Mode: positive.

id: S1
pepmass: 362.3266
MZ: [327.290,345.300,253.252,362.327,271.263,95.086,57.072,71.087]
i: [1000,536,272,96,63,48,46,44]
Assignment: Probably MG 17:0, C20H40O4, as [M+NH4]+. Estimated probability 0.83. RT = 3.2 min.
Peak formulas, by exact mass: 362.327: C20H44NO4+ precursor | 345.300: C20H41O4+ (NH3 lost) | 327.290: C20H39O3+ (H2O + NH3 lost) | 271.263: C17H35O2+ (C3H9NO2 lost) | 253.252: C17H33O+ | 95.086: C7H11+

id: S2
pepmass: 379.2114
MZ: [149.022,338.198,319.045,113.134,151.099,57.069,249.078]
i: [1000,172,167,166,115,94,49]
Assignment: Best ion formula, uncertain: C21H31O6+. Another ion of the same compound would help confirm this. Estimated probability 0.61. RT = 3.2 min.
Peak formulas, by exact mass: 149.022: C8H5O3+ | 57.069: C4H9+

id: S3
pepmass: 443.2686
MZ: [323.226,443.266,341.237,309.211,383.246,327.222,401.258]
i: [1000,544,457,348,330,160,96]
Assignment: Neutral losses: C2H4O2 to 383.246. Ranked ion formulas (unconfirmed): C29H35N2O2+, score 0.42; C20H45O6P2+, score 0.16. RT = 3.2 min

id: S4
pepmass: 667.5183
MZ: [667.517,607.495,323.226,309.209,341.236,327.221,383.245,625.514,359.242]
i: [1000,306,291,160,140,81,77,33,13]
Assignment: Neutral losses: C2H4O2 to 607.495. Ranked ion formulas (unconfirmed): C36H77O6P2+, score 0.27. RT = 3.2 min

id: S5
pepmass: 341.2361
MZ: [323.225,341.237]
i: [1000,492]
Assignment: Probably not a sample metabolite as such: calcium adduct ion, CaC18H37O3+. Estimated probability 0.53. RT = 3.2 min

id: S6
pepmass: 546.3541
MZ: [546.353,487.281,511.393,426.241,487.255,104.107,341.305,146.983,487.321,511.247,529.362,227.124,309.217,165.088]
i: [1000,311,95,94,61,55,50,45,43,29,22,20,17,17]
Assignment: Tentatively the lipid LPC 20:3 (C28H52NO7P, [M+H]+). Estimated probability 0.58. RT = 3.2 min.
Peak formulas, by exact mass: 546.353: C28H53NO7P+ precursor | 487.321: C26H48O6P+ (C2H5NO lost) | 487.281: C25H44O7P+ (C3H9N lost) | 341.305: C21H41O3+ | 104.107: C5H14NO+

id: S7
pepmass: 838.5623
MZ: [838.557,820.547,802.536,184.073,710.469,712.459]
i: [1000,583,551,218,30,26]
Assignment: Tentatively the lipid PC 38:6;O2 (C46H80NO10P, [M+H]+). Estimated probability 0.51. RT = 3.2 min.
Peak formulas, by exact mass: 838.557: C46H81NO10P+ precursor | 820.547: C46H79NO9P+ (H2O lost) | 802.536: C46H77NO8P+ (2 H2O lost) | 712.459: C38H67NO9P+ | 184.073: C5H15NO4P+

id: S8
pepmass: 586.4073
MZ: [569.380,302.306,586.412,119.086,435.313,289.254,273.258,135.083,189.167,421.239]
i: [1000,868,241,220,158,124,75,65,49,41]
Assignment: Neutral losses: NH3 to 569.380. Ranked ion formulas (unconfirmed): C35H56NO6+, score 0.67. The first would be C35H52O6 as [M+NH4]+. Assuming C35H56NO6+: fragment formulas: 569.380 C35H53O6+, 435.313 C26H43O5+, 302.306 C18H40NO2+, 289.254 C20H33O+, 273.258 C20H33+, 119.086 C9H11+. RT = 3.3 min

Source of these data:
Source: Rattus norvegicus
Sample metadata: method: reversed phase LC-QTOF; material: plasma; feeding state: Fast; genotype: high capacity runner; time: 52 weeks of diet; treatment: caloric restriction 40%
Title: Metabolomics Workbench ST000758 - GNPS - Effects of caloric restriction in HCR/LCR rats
